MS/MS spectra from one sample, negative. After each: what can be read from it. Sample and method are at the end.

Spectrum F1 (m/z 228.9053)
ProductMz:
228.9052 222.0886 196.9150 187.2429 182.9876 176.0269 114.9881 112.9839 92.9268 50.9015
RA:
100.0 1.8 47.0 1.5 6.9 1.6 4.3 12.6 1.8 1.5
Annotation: Likely inorganic or metal-containing ion. Observed at 33.6 min. Collision energy 21.5.

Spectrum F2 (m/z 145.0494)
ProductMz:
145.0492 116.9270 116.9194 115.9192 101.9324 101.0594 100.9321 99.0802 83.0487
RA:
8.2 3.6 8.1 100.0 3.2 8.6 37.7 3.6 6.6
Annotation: Likely inorganic or metal-containing ion. The spectrum may be mixed. Observed at 33.6 min. Collision energy 21.5.

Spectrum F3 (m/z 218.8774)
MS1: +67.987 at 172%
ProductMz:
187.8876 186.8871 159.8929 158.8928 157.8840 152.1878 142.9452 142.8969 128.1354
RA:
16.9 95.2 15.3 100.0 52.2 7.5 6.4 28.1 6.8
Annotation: Likely inorganic or metal-containing ion. Observed at 33.6 min. Collision energy 21.5.

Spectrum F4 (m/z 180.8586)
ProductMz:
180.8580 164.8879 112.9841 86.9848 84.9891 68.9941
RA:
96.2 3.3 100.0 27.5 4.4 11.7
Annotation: Likely inorganic or metal-containing ion. The spectrum may be mixed. Observed at 33.6 min. Collision energy 21.5.

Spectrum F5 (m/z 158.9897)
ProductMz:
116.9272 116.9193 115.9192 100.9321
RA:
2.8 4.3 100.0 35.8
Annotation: Likely inorganic or metal-containing ion. The spectrum may be mixed. Observed at 33.6 min. Collision energy 21.5.

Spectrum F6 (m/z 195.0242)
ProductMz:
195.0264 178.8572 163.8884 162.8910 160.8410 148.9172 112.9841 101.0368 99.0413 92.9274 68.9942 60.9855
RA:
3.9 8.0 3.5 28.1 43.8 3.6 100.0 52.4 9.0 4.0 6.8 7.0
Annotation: Likely inorganic or metal-containing ion. The spectrum may be mixed. Observed at 33.6 min. Collision energy 21.5.

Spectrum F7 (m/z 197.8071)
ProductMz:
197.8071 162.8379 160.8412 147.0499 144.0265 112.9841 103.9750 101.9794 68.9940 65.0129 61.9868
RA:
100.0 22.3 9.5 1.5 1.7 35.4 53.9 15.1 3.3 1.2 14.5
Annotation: Likely inorganic or metal-containing ion. The spectrum may be mixed. Observed at 33.6 min. Collision energy 21.5.

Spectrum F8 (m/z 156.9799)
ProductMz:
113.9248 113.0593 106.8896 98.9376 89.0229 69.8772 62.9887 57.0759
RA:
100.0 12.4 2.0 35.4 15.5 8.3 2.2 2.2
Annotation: Likely inorganic or metal-containing ion. Observed at 33.6 min. Collision energy 21.5.

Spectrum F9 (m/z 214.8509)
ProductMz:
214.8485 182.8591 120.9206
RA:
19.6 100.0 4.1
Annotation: Likely inorganic or metal-containing ion. The spectrum may be mixed. Observed at 33.6 min. Collision energy 21.5.

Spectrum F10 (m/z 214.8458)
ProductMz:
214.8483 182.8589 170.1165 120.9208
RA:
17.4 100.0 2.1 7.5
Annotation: Likely inorganic or metal-containing ion. This scan alone may not settle the call. The spectrum may be mixed. Observed at 33.6 min. Collision energy 21.5.

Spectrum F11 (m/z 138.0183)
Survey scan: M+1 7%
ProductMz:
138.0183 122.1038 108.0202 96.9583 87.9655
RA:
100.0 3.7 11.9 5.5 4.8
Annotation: Likely inorganic or metal-containing ion. This scan alone may not settle the call. Observed at 33.6 min. Collision energy 21.5.

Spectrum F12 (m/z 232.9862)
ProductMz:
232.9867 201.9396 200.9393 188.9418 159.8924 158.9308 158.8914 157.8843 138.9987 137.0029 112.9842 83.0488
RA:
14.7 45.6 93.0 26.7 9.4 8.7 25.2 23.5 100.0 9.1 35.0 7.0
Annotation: Likely inorganic or metal-containing ion. The spectrum may be mixed. Observed at 33.6 min. Collision energy 21.5.

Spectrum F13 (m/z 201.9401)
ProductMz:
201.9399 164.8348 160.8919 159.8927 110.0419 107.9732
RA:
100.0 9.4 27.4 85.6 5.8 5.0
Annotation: Likely inorganic or metal-containing ion. Observed at 33.6 min. Collision energy 21.5.

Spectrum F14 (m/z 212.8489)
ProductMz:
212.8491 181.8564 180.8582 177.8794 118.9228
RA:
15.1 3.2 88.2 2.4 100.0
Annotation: Likely inorganic or metal-containing ion. The spectrum may be mixed. Observed at 33.6 min. Collision energy 21.5.

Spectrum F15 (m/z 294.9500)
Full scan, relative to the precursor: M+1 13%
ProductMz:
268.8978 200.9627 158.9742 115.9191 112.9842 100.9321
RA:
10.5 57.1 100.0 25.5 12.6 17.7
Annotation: Likely inorganic or metal-containing ion. Observed at 33.6 min. Collision energy 21.5.

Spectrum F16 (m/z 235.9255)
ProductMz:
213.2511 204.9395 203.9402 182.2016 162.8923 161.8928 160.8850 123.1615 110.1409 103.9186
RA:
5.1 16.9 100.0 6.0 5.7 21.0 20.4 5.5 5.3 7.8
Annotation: Likely inorganic or metal-containing ion. The spectrum may be mixed. Observed at 33.6 min. Collision energy 21.5.

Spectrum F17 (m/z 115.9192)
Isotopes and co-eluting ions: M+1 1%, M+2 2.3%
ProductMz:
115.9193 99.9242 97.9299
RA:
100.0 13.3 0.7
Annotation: Likely inorganic or metal-containing ion. This scan alone may not settle the call. Observed at 33.6 min. Collision energy 21.5.

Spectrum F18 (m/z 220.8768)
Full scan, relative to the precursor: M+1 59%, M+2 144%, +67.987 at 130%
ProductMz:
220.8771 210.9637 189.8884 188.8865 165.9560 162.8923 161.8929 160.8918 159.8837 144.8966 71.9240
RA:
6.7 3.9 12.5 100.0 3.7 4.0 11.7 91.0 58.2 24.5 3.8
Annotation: Likely inorganic or metal-containing ion. Observed at 33.6 min. Collision energy 21.5.

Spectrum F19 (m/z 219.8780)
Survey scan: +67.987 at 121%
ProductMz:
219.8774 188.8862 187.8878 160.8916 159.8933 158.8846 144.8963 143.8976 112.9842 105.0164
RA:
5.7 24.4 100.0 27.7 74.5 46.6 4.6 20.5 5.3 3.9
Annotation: Likely inorganic or metal-containing ion. Observed at 33.6 min. Collision energy 21.5.

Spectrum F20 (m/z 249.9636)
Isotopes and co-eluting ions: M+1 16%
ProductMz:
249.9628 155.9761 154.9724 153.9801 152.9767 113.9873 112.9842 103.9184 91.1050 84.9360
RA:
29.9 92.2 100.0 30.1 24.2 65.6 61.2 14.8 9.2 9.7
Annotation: Likely inorganic or metal-containing ion. Observed at 33.6 min. Collision energy 21.5.

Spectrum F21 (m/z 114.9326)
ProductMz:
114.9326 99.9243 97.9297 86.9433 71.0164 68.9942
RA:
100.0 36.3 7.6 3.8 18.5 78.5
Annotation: Likely inorganic or metal-containing ion. This scan alone may not settle the call. The spectrum may be mixed. Observed at 33.6 min. Collision energy 21.5.

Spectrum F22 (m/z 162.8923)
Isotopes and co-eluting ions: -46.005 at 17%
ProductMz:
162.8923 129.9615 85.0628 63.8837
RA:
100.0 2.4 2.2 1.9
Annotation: Likely inorganic or metal-containing ion. This scan alone may not settle the call. Observed at 33.6 min. Collision energy 21.5.

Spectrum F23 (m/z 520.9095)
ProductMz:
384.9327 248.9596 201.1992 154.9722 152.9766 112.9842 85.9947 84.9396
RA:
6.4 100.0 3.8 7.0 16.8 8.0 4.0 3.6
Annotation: Likely inorganic or metal-containing ion. Observed at 33.6 min. Collision energy 21.5.

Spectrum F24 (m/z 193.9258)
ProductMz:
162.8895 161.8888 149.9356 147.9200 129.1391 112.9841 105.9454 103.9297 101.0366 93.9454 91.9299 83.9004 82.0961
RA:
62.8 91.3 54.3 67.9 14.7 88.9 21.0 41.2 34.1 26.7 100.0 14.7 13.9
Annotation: Likely inorganic or metal-containing ion. The spectrum may be mixed. Observed at 33.6 min. Collision energy 21.5.

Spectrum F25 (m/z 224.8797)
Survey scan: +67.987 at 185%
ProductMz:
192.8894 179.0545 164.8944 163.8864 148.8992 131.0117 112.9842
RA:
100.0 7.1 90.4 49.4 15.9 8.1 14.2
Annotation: Likely inorganic or metal-containing ion. Observed at 33.7 min. Collision energy 21.5.

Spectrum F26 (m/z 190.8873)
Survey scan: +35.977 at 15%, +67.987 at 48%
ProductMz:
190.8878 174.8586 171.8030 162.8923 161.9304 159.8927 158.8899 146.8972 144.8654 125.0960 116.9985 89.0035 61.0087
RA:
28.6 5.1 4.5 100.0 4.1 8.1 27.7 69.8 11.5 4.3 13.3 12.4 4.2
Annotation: Likely inorganic or metal-containing ion. Observed at 33.7 min. Collision energy 21.5.

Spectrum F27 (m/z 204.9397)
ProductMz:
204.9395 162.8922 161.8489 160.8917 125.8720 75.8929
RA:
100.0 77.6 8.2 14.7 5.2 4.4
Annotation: Likely inorganic or metal-containing ion. Observed at 33.7 min. Collision energy 21.5.

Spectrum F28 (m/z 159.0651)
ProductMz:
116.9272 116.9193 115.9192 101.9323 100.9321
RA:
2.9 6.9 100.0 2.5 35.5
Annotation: Likely inorganic or metal-containing ion. The spectrum may be mixed. Observed at 33.7 min. Collision energy 21.5.

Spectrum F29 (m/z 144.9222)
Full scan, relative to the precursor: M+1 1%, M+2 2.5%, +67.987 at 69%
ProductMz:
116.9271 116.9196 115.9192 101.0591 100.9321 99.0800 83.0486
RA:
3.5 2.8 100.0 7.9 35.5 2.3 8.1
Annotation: Likely inorganic or metal-containing ion. Observed at 33.7 min. Collision energy 21.5.

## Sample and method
Source: Solanum lycopersicum
MS platform: Thermo Q Exactive Plus Orbitrap
Study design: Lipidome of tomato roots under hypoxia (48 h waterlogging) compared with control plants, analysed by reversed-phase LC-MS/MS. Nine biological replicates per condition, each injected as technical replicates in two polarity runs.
Strain: Moneymaker
Material: roots
Treatment: control (no waterlogging)
Method: C30 reversed phase, negative mode
Extract: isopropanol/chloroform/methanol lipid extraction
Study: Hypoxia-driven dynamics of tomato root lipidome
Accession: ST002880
